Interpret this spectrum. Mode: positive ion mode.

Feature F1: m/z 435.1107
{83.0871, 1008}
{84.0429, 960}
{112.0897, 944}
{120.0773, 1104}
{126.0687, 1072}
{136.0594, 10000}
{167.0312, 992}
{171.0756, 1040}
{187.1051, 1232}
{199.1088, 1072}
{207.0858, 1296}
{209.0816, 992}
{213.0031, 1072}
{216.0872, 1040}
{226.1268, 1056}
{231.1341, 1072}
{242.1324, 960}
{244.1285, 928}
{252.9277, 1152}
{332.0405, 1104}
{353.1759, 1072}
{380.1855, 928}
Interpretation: By mass alone: 171.0756 C7H11N2O3+. Retention 2.8 min.

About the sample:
Source given for the study: Pseudomonas aeruginosa group
Mass spectrometer: maXis
Study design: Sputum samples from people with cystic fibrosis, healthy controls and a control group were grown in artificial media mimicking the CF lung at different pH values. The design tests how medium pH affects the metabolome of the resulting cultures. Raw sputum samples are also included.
Health: cystic fibrosis
Material: sputum culture in artificial CF medium
Setting: pH 6
Dataset: WinCF pH Experiments
